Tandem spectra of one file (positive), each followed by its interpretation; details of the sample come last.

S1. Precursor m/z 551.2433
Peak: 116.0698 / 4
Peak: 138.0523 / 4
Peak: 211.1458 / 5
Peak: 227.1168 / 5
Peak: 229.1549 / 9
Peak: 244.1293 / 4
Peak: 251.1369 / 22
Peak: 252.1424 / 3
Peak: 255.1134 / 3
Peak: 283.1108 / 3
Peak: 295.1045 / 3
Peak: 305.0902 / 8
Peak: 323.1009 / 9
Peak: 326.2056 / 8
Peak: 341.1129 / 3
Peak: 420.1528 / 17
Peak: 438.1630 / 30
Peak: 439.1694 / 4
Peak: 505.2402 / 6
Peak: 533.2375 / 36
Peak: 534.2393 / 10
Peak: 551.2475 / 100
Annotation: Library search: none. Formula: undetermined. Mass differences fit H2O to 533.2375, CH2O2 to 505.2402. Fragments with one fitting formula: 116.0698 C5H10NO2+. Elutes at 6.7 min.

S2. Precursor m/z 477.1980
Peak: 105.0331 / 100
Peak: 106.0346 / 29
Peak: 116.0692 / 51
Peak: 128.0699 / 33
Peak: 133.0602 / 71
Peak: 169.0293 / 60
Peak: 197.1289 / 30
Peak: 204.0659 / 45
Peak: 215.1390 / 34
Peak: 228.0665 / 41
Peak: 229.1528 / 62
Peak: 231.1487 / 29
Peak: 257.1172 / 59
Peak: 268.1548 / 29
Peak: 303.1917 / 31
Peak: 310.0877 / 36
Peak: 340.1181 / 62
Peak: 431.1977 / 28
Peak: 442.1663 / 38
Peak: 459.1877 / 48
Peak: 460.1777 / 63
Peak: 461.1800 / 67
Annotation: Ion formula probably C27H29N2O6+. Elutes at 6.5 min.
Peak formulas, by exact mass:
  460.1777: C27H26NO6+
  459.1877: C27H27N2O5+
  442.1663: C27H24NO5+
  431.1977: C26H27N2O4+
  340.1181: C19H18NO5+
  268.1548: C14H22NO4+
  257.1172: C16H17O3+
  231.1487: C14H19N2O+
  229.1528: C11H21N2O3+
  215.1390: C10H19N2O3+
  204.0659: C11H10NO3+
  197.1289: C10H17N2O2+
  133.0602: C4H9N2O3+
  128.0699: C6H10NO2+
  116.0692: C5H10NO2+
  105.0331: C7H5O+

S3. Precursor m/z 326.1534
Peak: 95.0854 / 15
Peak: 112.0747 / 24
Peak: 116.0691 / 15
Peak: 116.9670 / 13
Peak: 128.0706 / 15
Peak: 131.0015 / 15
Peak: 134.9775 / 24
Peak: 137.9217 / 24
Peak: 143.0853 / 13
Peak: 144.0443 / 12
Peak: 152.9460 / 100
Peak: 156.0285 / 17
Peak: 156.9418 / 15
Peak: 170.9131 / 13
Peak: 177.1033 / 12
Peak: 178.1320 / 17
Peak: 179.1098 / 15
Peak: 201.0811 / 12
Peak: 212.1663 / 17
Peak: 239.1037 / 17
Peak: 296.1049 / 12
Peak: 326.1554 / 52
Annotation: Ion formula C14H25NNaO6+; adduct and structure open. This ion alone may not settle the call. Elutes at 6.8 min.

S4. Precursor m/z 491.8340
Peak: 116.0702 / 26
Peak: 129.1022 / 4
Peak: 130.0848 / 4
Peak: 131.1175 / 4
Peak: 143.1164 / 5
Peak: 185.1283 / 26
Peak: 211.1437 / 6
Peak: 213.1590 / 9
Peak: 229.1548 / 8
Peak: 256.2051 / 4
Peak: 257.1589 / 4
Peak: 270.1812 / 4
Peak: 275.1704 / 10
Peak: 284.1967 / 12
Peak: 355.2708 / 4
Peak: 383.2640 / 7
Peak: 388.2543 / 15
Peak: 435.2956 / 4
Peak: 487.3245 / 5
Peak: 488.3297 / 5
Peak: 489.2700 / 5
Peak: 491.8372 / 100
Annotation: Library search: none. Formula: undetermined. Fragments with one fitting formula: 116.0702 C5H10NO2+. Elutes at 6.2 min.

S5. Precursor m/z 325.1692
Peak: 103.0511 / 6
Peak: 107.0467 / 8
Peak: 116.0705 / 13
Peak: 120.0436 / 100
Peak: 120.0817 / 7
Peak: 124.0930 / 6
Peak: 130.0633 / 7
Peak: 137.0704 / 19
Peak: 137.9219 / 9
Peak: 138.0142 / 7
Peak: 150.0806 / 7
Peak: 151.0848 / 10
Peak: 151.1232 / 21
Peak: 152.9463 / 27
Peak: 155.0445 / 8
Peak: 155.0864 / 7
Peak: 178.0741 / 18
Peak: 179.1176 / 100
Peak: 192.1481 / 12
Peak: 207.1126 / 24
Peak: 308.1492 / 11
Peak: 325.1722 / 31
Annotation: C14H26N2NaO5+; most likely C14H26N2O5 as [M+Na]+. No structure assigned. This scan alone may not settle the call. Elutes at 6.5 min.
Possible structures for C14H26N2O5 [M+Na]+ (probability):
  3-hydroxydecanoyl asparagine, CCCCCCCC(O)CC(=O)NC(CC(N)=O)C(=O)O (in silico) 12%
  not listed 88%
Peak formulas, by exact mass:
  325.1722: C14H26N2NaO5+ precursor
  207.1126: C11H15N2O2+
  179.1176: C10H15N2O+
  155.0864: C12H11+
  151.1232: C9H15N2+
  138.0142: C4H5NNaO3+
  137.0704: C7H9N2O+
  120.0436: C7H6NO+
  116.0705: C5H10NO2+

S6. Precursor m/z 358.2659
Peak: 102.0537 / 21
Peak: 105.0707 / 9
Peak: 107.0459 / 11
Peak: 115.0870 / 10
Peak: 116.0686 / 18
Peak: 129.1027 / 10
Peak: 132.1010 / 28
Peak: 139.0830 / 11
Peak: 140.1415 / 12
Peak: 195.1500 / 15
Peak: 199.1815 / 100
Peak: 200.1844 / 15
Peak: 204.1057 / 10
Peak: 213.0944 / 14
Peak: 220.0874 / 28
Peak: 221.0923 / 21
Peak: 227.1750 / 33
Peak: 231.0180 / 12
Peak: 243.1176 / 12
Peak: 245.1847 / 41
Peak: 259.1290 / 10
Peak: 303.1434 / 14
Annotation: Ion formula probably C18H36N3O4+. This scan alone may not settle the call. Elutes at 6.7 min.
Possible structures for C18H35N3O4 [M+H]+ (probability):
  Leu-leu-leu, CC(C)CC(N)C(=O)NC(CC(C)C)C(=O)NC(CC(C)C)C(=O)O 14%
  Ile-Ile-Ile, CCC(C)C(N)C(=O)NC(C(=O)NC(C(=O)O)C(C)CC)C(C)CC 7%
  Leu-Ile-Ile, CCC(C)C(NC(=O)C(NC(=O)C(N)CC(C)C)C(C)CC)C(=O)O 5%
  Leu-Leu-Ile, CCC(C)C(NC(=O)C(CC(C)C)NC(=O)C(N)CC(C)C)C(=O)O 3%
  not listed 71%
Peak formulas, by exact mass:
  245.1847: C12H25N2O3+
  227.1750: C12H23N2O2+
  199.1815: C11H23N2O+
  195.1500: C11H19N2O+
  140.1415: C9H18N+
  132.1010: C6H14NO2+
  129.1027: C6H13N2O+
  116.0686: C5H10NO2+
  115.0870: C5H11N2O+
  107.0459: C2H7N2O3+
  105.0707: C8H9+
  102.0537: C4H8NO2+

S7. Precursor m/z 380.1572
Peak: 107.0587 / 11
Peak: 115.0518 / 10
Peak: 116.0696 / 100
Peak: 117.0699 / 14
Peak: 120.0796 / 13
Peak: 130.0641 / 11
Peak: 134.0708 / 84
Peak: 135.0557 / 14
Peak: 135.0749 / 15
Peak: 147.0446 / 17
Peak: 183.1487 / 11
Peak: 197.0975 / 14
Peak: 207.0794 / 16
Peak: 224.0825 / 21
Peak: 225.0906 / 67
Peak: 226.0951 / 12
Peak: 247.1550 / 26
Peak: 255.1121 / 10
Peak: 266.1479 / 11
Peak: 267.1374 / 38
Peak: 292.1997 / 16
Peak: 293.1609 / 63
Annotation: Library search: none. Tentative formulas, best first: C21H22N3O4+ 0.48. Fragments with one fitting formula: 116.0696 C5H10NO2+. Elutes at 6.7 min.

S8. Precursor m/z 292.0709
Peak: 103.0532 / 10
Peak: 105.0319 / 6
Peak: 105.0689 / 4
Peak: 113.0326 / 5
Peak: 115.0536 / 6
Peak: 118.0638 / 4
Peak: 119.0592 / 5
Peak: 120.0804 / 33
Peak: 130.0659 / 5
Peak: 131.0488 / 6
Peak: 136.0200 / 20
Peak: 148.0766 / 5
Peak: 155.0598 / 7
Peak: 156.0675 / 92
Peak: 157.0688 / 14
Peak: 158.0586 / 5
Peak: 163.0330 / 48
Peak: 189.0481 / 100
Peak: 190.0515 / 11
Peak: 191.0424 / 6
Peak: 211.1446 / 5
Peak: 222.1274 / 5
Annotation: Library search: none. Tentative formulas, best first: C13H14N3O3S+ 0.12. Elutes at 6.3 min.

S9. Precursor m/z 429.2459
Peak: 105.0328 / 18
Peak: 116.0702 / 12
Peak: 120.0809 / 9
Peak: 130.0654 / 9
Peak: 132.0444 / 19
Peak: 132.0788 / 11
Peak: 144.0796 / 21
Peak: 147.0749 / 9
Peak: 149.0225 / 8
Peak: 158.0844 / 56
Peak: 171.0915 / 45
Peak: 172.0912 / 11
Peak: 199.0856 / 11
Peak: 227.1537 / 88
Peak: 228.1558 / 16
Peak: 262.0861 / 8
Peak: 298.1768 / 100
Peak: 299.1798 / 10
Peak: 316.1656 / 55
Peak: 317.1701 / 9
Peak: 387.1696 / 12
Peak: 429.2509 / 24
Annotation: C23H33N4O4+; most likely C23H32N4O4 as [M+H]+. No structure assigned. Elutes at 6.6 min.
Peak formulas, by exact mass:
  429.2509: C23H33N4O4+ precursor
  227.1537: C15H19N2+
  199.0856: C12H11N2O+
  171.0915: C11H11N2+
  149.0225: C8H5O3+
  147.0749: C5H11N2O3+
  144.0796: C10H10N+
  132.0788: C9H10N+
  132.0444: C8H6NO+
  130.0654: C9H8N+
  116.0702: C5H10NO2+
  105.0328: C7H5O+

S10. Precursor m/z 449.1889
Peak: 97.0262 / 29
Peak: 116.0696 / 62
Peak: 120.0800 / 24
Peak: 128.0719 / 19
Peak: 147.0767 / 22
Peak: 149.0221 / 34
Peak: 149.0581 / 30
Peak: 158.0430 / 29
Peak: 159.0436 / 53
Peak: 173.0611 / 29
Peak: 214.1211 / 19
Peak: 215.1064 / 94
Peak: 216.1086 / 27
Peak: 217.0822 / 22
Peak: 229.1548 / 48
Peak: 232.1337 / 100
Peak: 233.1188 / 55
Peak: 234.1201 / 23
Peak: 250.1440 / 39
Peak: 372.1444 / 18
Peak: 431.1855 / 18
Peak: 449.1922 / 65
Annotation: Ion formula probably C22H29N2O8+. Elutes at 6.6 min.
Possible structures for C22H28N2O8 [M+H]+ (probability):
  CC(=O)NC1CC(=O)OC1C(O)C(=O)NC(CC(C)C)C1Cc2cccc(O)c2C(=O)O1 15%
  not listed 85%
Peak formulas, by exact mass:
  449.1922: C22H29N2O8+ precursor
  372.1444: C20H22NO6+
  250.1440: C14H20NO3+
  232.1337: C14H18NO2+
  215.1064: C14H15O2+
  214.1211: C14H16NO+
  159.0436: C10H7O2+
  158.0430: C6H8NO4+
  149.0581: C9H9O2+
  149.0221: C8H5O3+
  147.0767: C5H11N2O3+
  116.0696: C5H10NO2+
  97.0262: C5H5O2+

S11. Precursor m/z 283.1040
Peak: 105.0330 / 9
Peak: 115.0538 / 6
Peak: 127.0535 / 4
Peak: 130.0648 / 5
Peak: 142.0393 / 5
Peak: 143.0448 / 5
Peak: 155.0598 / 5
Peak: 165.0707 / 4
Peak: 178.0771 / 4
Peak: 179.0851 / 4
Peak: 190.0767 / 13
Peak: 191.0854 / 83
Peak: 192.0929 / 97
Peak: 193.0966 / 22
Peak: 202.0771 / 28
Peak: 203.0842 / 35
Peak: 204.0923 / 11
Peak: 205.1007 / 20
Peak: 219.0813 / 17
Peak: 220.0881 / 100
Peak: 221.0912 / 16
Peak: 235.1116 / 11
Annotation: Reads as calcium adduct ion (CaC13H23O2S+). Elutes at 6.7 min.

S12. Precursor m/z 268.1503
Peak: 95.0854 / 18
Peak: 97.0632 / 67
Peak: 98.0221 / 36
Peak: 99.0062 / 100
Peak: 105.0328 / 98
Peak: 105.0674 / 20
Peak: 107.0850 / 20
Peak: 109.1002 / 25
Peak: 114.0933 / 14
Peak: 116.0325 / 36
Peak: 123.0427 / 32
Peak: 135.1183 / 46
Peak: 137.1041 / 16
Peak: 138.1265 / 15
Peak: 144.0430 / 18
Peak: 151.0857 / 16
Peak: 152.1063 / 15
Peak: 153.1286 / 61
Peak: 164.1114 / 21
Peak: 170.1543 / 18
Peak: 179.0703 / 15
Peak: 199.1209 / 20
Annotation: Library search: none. Tentative formulas, best first: C14H22NO4+ 0.53. The first would be C14H21NO4 as [M+H]+. If C14H22NO4+: assigned ions: 179.0703 C10H11O3+, 170.1543 C10H20NO+, 152.1063 C9H14NO+, 144.0430 C9H6NO+, 138.1265 C9H16N+, 123.0427 C7H7O2+, 116.0325 C4H6NO3+, 109.1002 C8H13+, 107.0850 C8H11+, 105.0674 C8H9+, 105.0328 C7H5O+, 99.0062 C4H3O3+, 98.0221 C4H4NO2+, 97.0632 C6H9O+, 95.0854 C7H11+. Elutes at 6.4 min.

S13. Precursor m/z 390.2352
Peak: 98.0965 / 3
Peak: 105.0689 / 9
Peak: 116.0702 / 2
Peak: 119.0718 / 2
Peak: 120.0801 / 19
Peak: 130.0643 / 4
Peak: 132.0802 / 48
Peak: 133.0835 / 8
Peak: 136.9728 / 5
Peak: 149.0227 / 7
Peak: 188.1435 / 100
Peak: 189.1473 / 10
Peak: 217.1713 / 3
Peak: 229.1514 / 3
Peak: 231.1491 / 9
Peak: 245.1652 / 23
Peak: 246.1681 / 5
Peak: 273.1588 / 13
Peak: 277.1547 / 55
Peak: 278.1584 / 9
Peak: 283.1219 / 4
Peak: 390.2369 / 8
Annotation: Ion formula probably C21H32N3O4+. Elutes at 6.6 min.
Peak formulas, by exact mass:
  390.2369: C21H32N3O4+ precursor
  273.1588: C16H21N2O2+
  245.1652: C15H21N2O+
  231.1491: C14H19N2O+
  188.1435: C13H18N+
  149.0227: C8H5O3+
  132.0802: C9H10N+
  105.0689: C8H9+

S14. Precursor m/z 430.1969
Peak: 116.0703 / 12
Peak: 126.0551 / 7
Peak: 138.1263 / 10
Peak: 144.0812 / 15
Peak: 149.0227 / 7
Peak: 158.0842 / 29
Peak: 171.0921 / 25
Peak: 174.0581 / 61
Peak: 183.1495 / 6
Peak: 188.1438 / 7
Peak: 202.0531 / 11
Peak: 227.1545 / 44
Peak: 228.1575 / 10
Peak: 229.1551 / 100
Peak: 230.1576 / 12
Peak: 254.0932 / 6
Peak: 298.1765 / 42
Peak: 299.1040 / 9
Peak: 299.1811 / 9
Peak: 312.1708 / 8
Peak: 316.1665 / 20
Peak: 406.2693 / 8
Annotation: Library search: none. Tentative formulas, best first: C19H32N3O6S+ 0.09. Fragments with one fitting formula: 116.0703 C5H10NO2+. Elutes at 6.3 min.

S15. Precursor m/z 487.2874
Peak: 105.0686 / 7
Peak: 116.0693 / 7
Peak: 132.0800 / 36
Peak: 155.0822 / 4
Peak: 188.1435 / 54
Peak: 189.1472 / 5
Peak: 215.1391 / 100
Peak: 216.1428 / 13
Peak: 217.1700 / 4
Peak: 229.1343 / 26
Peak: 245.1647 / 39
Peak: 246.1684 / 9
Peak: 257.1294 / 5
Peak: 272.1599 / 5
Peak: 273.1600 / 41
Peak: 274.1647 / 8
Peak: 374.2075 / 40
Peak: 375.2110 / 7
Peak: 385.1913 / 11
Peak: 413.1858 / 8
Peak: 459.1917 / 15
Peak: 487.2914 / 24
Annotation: C26H39N4O5+; most likely C26H38N4O5 as [M+H]+. No structure assigned. Elutes at 6.5 min.
Peak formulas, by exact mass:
  487.2914: C26H39N4O5+ precursor
  273.1600: C16H21N2O2+
  245.1647: C15H21N2O+
  229.1343: C14H17N2O+
  217.1700: C14H21N2+
  215.1391: C10H19N2O3+
  188.1435: C13H18N+
  155.0822: C7H11N2O2+
  132.0800: C9H10N+
  116.0693: C5H10NO2+
  105.0686: C8H9+

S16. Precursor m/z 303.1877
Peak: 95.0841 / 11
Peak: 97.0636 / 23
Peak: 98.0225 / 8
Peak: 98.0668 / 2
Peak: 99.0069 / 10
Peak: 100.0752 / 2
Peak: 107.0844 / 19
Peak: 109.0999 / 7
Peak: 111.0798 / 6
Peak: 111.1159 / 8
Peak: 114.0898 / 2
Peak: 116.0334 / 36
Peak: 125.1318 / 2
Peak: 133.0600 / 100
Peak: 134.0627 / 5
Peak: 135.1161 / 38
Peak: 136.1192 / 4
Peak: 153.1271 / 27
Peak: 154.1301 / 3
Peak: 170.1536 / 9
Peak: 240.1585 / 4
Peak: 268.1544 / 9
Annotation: C14H27N2O5+; most likely C14H26N2O5 as [M+H]+. No structure assigned. This scan alone may not settle the call. Elutes at 6.4 min.
Peak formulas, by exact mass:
  268.1544: C14H22NO4+
  170.1536: C10H20NO+
  153.1271: C10H17O+
  135.1161: C10H15+
  133.0600: C4H9N2O3+
  116.0334: C4H6NO3+
  111.1159: C8H15+
  111.0798: C7H11O+
  109.0999: C8H13+
  107.0844: C8H11+
  99.0069: C4H3O3+
  98.0225: C4H4NO2+
  97.0636: C6H9O+
  95.0841: C7H11+

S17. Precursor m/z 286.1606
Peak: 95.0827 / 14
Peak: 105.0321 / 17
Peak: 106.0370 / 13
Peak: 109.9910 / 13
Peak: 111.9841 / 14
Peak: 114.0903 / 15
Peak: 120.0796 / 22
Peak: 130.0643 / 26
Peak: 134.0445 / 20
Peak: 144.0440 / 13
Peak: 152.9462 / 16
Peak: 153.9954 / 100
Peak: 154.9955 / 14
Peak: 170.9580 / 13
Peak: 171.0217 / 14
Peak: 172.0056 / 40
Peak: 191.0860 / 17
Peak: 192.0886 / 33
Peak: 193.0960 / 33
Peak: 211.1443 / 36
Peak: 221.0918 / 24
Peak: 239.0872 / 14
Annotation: Ion formula probably C14H24NO5+. This scan alone may not settle the call. Some main peaks are unassigned, so the spectrum may be mixed. Elutes at 6.8 min.

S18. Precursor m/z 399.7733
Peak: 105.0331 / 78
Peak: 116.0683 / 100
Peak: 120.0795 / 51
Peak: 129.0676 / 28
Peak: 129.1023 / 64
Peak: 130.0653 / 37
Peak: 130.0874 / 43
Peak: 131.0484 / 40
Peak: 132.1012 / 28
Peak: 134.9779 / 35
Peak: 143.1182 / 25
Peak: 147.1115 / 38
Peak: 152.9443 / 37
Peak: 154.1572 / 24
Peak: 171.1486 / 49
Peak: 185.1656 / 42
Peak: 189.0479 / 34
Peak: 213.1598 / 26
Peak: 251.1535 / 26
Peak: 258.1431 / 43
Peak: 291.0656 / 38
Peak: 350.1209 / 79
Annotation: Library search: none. Formula: undetermined. Fragments with one fitting formula: 154.1572 C10H20N+, 116.0683 C5H10NO2+. Elutes at 6.2 min.

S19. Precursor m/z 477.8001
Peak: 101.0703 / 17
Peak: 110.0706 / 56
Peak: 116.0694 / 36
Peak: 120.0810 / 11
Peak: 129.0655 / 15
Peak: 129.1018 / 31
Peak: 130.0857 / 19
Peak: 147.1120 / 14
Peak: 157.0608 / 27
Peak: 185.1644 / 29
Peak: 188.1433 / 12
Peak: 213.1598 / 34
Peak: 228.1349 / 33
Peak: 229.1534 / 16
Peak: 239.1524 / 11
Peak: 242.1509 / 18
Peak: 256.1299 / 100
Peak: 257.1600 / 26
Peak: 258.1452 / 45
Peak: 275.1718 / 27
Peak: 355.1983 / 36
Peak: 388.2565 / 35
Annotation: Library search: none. Formula: undetermined. Fragments with one fitting formula: 116.0694 C5H10NO2+, 101.0703 C4H9N2O+. Elutes at 6.3 min.

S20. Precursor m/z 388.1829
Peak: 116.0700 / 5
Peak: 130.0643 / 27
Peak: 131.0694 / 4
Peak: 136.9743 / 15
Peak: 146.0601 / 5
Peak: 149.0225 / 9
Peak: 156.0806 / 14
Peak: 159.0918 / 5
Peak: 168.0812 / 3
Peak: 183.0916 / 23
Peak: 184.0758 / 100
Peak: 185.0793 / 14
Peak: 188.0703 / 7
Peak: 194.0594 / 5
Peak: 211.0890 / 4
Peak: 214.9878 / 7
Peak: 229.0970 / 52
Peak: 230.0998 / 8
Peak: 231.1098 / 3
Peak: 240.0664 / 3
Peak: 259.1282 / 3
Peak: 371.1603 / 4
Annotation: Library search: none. Tentative formulas, best first: C17H30N3O5S+ 0.11. Fragments with one fitting formula: 116.0700 C5H10NO2+. Elutes at 6.3 min.

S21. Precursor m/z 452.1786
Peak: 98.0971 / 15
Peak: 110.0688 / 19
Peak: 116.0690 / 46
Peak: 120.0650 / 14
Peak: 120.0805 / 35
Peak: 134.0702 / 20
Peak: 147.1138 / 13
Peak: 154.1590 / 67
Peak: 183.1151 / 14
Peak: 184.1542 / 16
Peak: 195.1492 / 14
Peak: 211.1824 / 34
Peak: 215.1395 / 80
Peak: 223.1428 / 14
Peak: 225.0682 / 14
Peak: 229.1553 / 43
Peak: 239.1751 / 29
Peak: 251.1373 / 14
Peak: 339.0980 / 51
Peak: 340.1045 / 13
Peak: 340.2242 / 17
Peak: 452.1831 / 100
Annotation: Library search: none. Tentative formulas, best first: C24H26N3O6+ 0.18. Fragments with one fitting formula: 154.1590 C10H20N+, 116.0690 C5H10NO2+, 98.0971 C6H12N+. Elutes at 6.3 min.

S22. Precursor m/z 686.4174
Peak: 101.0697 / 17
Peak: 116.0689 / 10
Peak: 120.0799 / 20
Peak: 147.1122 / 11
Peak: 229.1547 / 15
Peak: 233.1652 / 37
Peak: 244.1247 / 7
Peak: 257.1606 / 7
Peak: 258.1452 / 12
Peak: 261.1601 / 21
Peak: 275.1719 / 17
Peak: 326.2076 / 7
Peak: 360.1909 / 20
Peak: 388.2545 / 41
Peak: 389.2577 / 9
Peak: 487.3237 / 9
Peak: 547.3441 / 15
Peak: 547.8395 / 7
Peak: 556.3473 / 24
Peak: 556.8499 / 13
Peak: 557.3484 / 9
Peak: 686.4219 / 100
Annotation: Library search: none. Formula: undetermined. Fragments with one fitting formula: 116.0689 C5H10NO2+, 101.0697 C4H9N2O+. Elutes at 6.7 min.

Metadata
Organism: Photorhabdus or Xenorhabdus
Instrument: impact
Preparation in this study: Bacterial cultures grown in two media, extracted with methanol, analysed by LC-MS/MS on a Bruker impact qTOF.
Sample metadata: extract: methanol; method: Bruker impact qTOF LC-MS/MS; material: bacterial culture extract
Data set: PhotoXeno Thai screen
